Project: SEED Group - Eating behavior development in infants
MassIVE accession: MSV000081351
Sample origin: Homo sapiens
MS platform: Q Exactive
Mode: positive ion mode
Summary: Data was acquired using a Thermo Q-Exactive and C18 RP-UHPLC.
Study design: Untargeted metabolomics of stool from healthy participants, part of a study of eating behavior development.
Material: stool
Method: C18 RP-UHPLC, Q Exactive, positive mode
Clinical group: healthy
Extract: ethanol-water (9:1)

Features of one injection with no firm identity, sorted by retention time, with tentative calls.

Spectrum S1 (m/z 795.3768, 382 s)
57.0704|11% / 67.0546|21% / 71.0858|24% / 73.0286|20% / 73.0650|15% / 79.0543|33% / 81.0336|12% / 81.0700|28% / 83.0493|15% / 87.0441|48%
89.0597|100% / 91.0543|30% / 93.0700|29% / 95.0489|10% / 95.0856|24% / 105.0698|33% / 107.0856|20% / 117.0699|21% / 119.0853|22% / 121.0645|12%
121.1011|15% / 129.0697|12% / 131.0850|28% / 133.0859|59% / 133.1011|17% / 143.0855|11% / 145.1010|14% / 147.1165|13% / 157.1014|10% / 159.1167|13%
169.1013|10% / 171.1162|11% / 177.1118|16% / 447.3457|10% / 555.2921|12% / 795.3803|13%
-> Fragments with one fitting formula: 171.1162 C13H15+, 169.1013 C13H13+, 159.1167 C12H15+, 157.1014 C12H13+, 147.1165 C11H15+, 145.1010 C11H13+, 143.0855 C11H11+, 131.0850 C10H11+, 129.0697 C10H9+, 121.1011 C9H13+, 119.0853 C9H11+, 117.0699 C9H9+, 107.0856 C8H11+, 105.0698 C8H9+, 95.0856 C7H11+, 93.0700 C7H9+, 91.0543 C7H7+, 89.0597 C4H9O2+, 87.0441 C4H7O2+, 83.0493 C5H7O+, 81.0700 C6H9+, 81.0336 C5H5O+, 79.0543 C6H7+, 73.0650 C4H9O+, 73.0286 C3H5O2+, 71.0858 C5H11+, 67.0546 C5H7+, 57.0704 C4H9+.

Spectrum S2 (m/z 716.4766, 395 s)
87.0441|4% C4H7O2+ / 89.0597|10% C4H9O2+ / 103.0389|14% C4H7O3+ / 133.0859|6% / 227.2006|100% C14H27O2+ / 228.2039|7%
-> [M+NH4]+ of C34H66O14; a weak lead is CCCCCCCCCCCC(=O)OCCOCCOCCOCCOCCOCCOCCOCCOCCOCCOCC(=O)O or something close to it. Class: Carboxylic acids and derivatives. Confidence 0.64.
Structure candidates for C34H66O14 [M+NH4]+, most likely first: CCCCCCCCCCCC(=O)OCCOCCOCCOCCOCCOCCOCCOCCOCCOCCOCC(=O)O: 0.64; something else: 0.36

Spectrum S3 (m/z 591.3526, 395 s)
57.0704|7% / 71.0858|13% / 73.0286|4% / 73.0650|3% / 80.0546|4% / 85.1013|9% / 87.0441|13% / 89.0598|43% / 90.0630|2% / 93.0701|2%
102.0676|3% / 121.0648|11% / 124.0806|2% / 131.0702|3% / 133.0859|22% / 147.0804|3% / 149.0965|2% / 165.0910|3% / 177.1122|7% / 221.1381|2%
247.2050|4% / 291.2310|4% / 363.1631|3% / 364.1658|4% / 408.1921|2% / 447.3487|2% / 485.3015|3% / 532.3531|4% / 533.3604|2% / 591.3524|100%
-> Fragments with one fitting formula: 149.0965 C10H13O+, 131.0702 C6H11O3+, 121.0648 C8H9O+, 93.0701 C7H9+, 89.0598 C4H9O2+, 87.0441 C4H7O2+, 85.1013 C6H13+, 73.0650 C4H9O+, 73.0286 C3H5O2+, 71.0858 C5H11+, 57.0704 C4H9+.

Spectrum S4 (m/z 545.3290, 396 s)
57.0703|1% C4H9+ / 71.0858|1% C5H11+ / 85.1013|1% C6H13+ / 87.0441|1% C4H7O2+ / 89.0597|2% C4H9O2+ / 103.0391|1% C4H7O3+ / 121.0650|1% C8H9O+ / 133.0861|1% / 227.2008|1% C14H27O2+ / 261.1312|1% C10H22NaO6+
275.1085|1% / 305.1566|2% C12H26NaO7+ / 319.1359|7% C12H24NaO8+ / 345.1532|1% C14H26NaO8+ / 363.1627|11% C14H28NaO9+ / 487.3245|9% / 488.3283|1% / 501.3064|1% / 545.3298|100% C26H50NaO10+ (precursor)
-> [M+Na]+ of C26H50O10; a weak lead is CCCCCCCCCCCC(=O)OCCOCCOCCOCCOCCOCCOCC(=O)O or something close to it. Confidence 0.66.
Structure candidates for C26H50O10 [M+Na]+, most likely first: CCCCCCCCCCCC(=O)OCCOCCOCCOCCOCCOCCOCC(=O)O: 0.66; something else: 0.34

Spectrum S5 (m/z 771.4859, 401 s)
71.0857|2% C5H11+ / 73.0288|2% C3H5O2+ / 81.0701|4% C6H9+ / 87.0441|12% C4H7O2+ / 89.0597|26% C4H9O2+ / 93.0698|2% C7H9+ / 99.0440|9% C5H7O2+ / 101.0597|4% C5H9O2+ / 103.0389|4% C4H7O3+ / 109.1013|2% C8H13+
111.0415|7% C4H8NaO2+ / 113.0592|2% C6H9O2+ / 121.0652|2% C8H9O+ / 127.0365|4% C4H8NaO3+ / 133.0859|16% / 135.1167|2% C10H15+ / 139.0730|2% C6H12NaO2+ / 155.0678|8% C6H12NaO3+ / 171.0630|4% C6H12NaO4+ / 177.1129|4% C8H17O4+
183.1003|2% / 199.0942|9% C8H16NaO4+ / 199.1690|4% C12H23O2+ / 200.1015|2% / 215.0891|2% C8H16NaO5+ / 227.1263|2% C10H20NaO4+ / 227.2012|2% C14H27O2+ / 243.1207|5% C10H20NaO5+ / 257.1371|2% / 271.1511|4% C12H24NaO5+
287.1472|6% C12H24NaO6+ / 297.2407|9% C16H34NaO3+ / 309.2788|2% C20H37O2+ / 331.1732|4% C14H28NaO7+ / 419.2242|2% C18H36NaO9+ / 771.4865|100% C39H72NaO13+ (precursor)
-> Best ion formula, uncertain: C39H72NaO13+. Confidence 0.58.
Structure candidates for C39H72O13 [M+Na]+, most likely first: CCCCCCCCCc1ccc(OCCOCCOCCOCCOCCOCCOCCOCCOCCOCCOCCOCCO)cc1: 0.29; something else: 0.71

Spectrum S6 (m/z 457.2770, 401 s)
57.0703|5% C4H9+ / 67.0544|1% C5H7+ / 71.0858|9% C5H11+ / 81.0699|1% C6H9+ / 85.1012|5% C6H13+ / 87.0441|3% C4H7O2+ / 89.0597|15% C4H9O2+ / 91.0541|1% C7H7+ / 93.0700|2% C7H9+ / 95.0852|1% C7H11+
107.0852|1% C8H11+ / 109.1009|1% C8H13+ / 119.0854|1% C9H11+ / 121.0648|11% C8H9O+ / 121.1011|1% C9H13+ / 133.0859|10% / 147.0804|1% C10H11O+ / 149.0957|1% C10H13O+ / 165.0912|6% C10H13O2+ / 177.1122|2% C8H17O4+
199.0938|1% C8H16NaO4+ / 209.1173|3% C12H17O3+ / 227.2007|1% C14H27O2+ / 247.2052|3% C17H27O+ / 275.1093|1% C10H20NaO7+ / 291.2312|3% C19H31O2+ / 315.1800|10% C16H27O6+ / 441.3201|2% / 447.3490|1% / 457.2772|100% C22H42NaO8+ (precursor)
-> [M+Na]+ of C22H42O8; a weak lead is CCCCCCCCCCCC(=O)OCCOCCOCCOCCOCC(=O)O or something close to it. Class: Carboxylic acids and derivatives. This scan alone may not settle the call. Confidence 0.63.
Structure candidates for C22H42O8 [M+Na]+, most likely first: CCCCCCCCCCCC(=O)OCCOCCOCCOCCOCC(=O)O: 0.63; something else: 0.37

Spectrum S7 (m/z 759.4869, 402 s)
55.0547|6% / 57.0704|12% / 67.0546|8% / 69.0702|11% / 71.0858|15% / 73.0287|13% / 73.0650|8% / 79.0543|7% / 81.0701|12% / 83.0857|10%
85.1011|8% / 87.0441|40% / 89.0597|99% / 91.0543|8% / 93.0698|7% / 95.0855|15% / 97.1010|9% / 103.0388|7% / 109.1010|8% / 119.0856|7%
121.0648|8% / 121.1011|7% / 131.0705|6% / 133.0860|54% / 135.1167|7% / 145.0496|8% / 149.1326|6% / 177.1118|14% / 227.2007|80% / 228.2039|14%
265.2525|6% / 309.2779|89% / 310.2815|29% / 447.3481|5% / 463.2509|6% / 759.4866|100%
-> Formula candidates: C40H71O13+ (90% of fragment height). The first would be C40H70O13 as [M+H]+. If C40H71O13+: fragment formulas: 447.3481 C28H47O4+, 309.2779 C20H37O2+, 265.2525 C18H33O+, 227.2007 C14H27O2+, 177.1118 C8H17O4+, 149.1326 C11H17+, 145.0496 C6H9O4+, 135.1167 C10H15+, 131.0705 C6H11O3+, 121.1011 C9H13+, 121.0648 C8H9O+, 119.0856 C9H11+, 109.1010 C8H13+, 103.0388 C4H7O3+, 97.1010 C7H13+, 95.0855 C7H11+, 93.0698 C7H9+, 91.0543 C7H7+, 89.0597 C4H9O2+, 87.0441 C4H7O2+, 85.1011 C6H13+, 83.0857 C6H11+, 81.0701 C6H9+, 79.0543 C6H7+, 73.0650 C4H9O+, 73.0287 C3H5O2+, 71.0858 C5H11+, 69.0702 C5H9+, 67.0546 C5H7+, 57.0704 C4H9+, 55.0547 C4H7+.

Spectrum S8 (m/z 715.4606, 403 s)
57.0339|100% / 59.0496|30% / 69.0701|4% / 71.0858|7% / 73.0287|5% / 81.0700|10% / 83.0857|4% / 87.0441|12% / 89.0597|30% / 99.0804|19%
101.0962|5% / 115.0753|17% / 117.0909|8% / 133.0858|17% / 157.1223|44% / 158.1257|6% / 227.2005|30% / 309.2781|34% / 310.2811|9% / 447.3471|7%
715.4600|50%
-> Fragments with one fitting formula: 157.1223 C9H17O2+, 117.0909 C6H13O2+, 115.0753 C6H11O2+, 99.0804 C6H11O+, 89.0597 C4H9O2+, 87.0441 C4H7O2+, 81.0700 C6H9+, 71.0858 C5H11+, 59.0496 C3H7O+, 57.0339 C3H5O+. Formula candidates: C38H67O12+ (93% of fragment height).

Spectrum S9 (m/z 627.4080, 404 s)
55.0548|1% C4H7+ / 57.0704|3% C4H9+ / 59.0496|4% C3H7O+ / 67.0547|2% C5H7+ / 69.0702|3% C5H9+ / 71.0858|6% C5H11+ / 73.0286|4% C3H5O2+ / 73.0650|2% C4H9O+ / 81.0703|2% C6H9+ / 83.0857|2% C6H11+
85.1013|4% C6H13+ / 87.0441|10% C4H7O2+ / 89.0598|22% C4H9O2+ / 93.0699|1% C7H9+ / 95.0856|3% C7H11+ / 97.1011|2% C7H13+ / 103.0390|3% C4H7O3+ / 109.1011|1% C8H13+ / 121.0645|2% C8H9O+ / 131.0701|2% C6H11O3+
133.0859|11% / 147.0809|1% C10H11O+ / 177.1121|3% C8H17O4+ / 227.2006|20% C14H27O2+ / 228.2039|2% / 309.2781|17% C20H37O2+ / 310.2822|5% / 331.1725|3% C14H28NaO7+ / 447.3472|1% / 627.4084|100% C32H60NaO10+ (precursor)
-> [M+Na]+ of C32H60O10; a weak lead is Tween 80, CCCCCCCCC=CCCCCCCCC(=O)OCCOCC(OCCO)C1OCC(OCCO)C1OCCO or something close to it. Confidence 0.63.
Structure candidates for C32H60O10 [M+Na]+, most likely first: Tween 80, CCCCCCCCC=CCCCCCCCC(=O)OCCOCC(OCCO)C1OCC(OCCO)C1OCCO: 0.63; CCCCCCCCC=CCCCCCCCC(=O)OCCOCC(OCCO)C1OC(OCCO)CC1OCCO: 0.04; something else: 0.33

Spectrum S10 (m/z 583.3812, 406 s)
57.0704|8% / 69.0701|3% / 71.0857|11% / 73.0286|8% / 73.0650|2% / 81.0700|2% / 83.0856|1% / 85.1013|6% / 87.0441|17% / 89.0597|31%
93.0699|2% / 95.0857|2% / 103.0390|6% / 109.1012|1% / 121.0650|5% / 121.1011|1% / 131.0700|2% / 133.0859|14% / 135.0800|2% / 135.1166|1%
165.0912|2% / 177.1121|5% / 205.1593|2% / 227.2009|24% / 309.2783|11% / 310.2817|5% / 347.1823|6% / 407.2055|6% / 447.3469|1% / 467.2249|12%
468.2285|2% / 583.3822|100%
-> Fragments with one fitting formula: 131.0700 C6H11O3+, 121.0650 C8H9O+, 103.0390 C4H7O3+, 95.0857 C7H11+, 93.0699 C7H9+, 89.0597 C4H9O2+, 87.0441 C4H7O2+, 85.1013 C6H13+, 81.0700 C6H9+, 73.0650 C4H9O+, 73.0286 C3H5O2+, 71.0857 C5H11+, 69.0701 C5H9+, 57.0704 C4H9+.

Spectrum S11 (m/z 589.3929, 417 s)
57.0703|21% C4H9+ / 67.0547|7% C5H7+ / 69.0703|6% C5H9+ / 71.0496|6% C4H7O+ / 71.0858|32% C5H11+ / 73.0287|20% C3H5O2+ / 73.0652|6% C4H9O+ / 79.0546|6% C6H7+ / 81.0700|13% C6H9+ / 85.1013|20% C6H13+
87.0441|86% C4H7O2+ / 89.0597|61% C4H9O2+ / 91.0544|5% C7H7+ / 93.0697|9% C7H9+ / 95.0857|10% C7H11+ / 107.0858|5% C8H11+ / 109.1012|6% C8H13+ / 121.0649|21% C8H9O+ / 121.1008|9% C9H13+ / 131.0705|7% C6H11O3+
133.0859|34% / 133.1017|6% / 135.1172|7% C10H15+ / 147.0809|8% C10H11O+ / 149.0962|5% C10H13O+ / 149.1332|5% C11H17+ / 161.1328|5% C12H17+ / 165.0912|6% C10H13O2+ / 177.1123|9% C8H17O4+ / 247.2062|8% C17H27O+
291.2313|9% C19H31O2+ / 331.2636|9% / 332.2674|5% / 413.1678|7% / 447.3464|9% / 589.3947|100% C29H58NaO10+ (precursor)
-> Best ion formula, uncertain: C29H58NaO10+. Another ion of the same compound would help confirm this. Confidence 0.70.

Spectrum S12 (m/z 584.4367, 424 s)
59.0496|9% C3H7O+ / 89.0597|8% C4H9O2+ / 103.0753|8% C5H11O2+ / 133.0859|4% / 227.2007|100% C14H27O2+ / 228.2039|8% / 255.2319|4% C16H31O2+
-> Likely CCCCCCCCCCCC(=O)OCCOCCOCCOCCOCCOCCOCCOCCOC or a close isomer (C29H58O10, [M+NH4]+). Class: Fatty Acyls. Confidence 0.72.
Structure candidates for C29H58O10 [M+NH4]+, most likely first: CCCCCCCCCCCC(=O)OCCOCCOCCOCCOCCOCCOCCOCCOC: 0.72; something else: 0.28

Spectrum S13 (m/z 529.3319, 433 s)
57.0703|8% C4H9+ / 59.0496|1% C3H7O+ / 71.0857|14% C5H11+ / 73.0287|16% C3H5O2+ / 73.0650|1% C4H9O+ / 81.0701|2% C6H9+ / 85.1012|8% C6H13+ / 87.0441|6% C4H7O2+ / 89.0597|27% C4H9O2+ / 93.0700|1% C7H9+
95.0853|2% C7H11+ / 121.0649|10% C8H9O+ / 121.1011|1% C9H13+ / 131.0704|2% C6H11O3+ / 133.0860|15% / 147.0803|2% C10H11O+ / 165.0909|7% C10H13O2+ / 171.1383|3% C10H19O2+ / 177.1119|4% C8H17O4+ / 209.1169|1% C12H17O3+
227.2008|3% C14H27O2+ / 247.2056|5% C17H27O+ / 255.2325|3% C16H31O2+ / 291.2313|7% / 359.2076|4% C18H31O7+ / 447.3491|1% / 529.3351|100% C26H50NaO9+ (precursor)
-> Best ion formula, uncertain: C26H50NaO9+. This scan alone may not settle the call. Confidence 0.69.

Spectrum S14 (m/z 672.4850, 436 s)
87.0441|11% C4H7O2+ / 89.0597|26% C4H9O2+ / 131.0703|5% C6H11O3+ / 133.0858|16% / 255.2317|100% C16H31O2+ / 256.2351|18% / 603.4078|7% / 604.4112|7%
-> Best ion formula, uncertain: C33H70NO12+. Confidence 0.51.

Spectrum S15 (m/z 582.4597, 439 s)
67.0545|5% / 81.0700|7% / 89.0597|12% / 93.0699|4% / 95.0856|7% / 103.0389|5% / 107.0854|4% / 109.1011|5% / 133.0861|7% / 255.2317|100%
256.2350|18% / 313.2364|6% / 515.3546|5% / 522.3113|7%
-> Fragments with one fitting formula: 95.0856 C7H11+, 89.0597 C4H9O2+, 81.0700 C6H9+.

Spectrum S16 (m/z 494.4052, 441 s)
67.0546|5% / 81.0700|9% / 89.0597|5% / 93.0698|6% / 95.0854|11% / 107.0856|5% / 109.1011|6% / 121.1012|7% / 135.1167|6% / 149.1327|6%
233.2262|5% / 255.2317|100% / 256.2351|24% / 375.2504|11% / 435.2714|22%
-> Fragments with one fitting formula: 149.1327 C11H17+, 135.1167 C10H15+, 121.1012 C9H13+, 109.1011 C8H13+, 95.0854 C7H11+, 93.0698 C7H9+, 81.0700 C6H9+. Formula candidates: C26H56NO7+ (72% of fragment height).
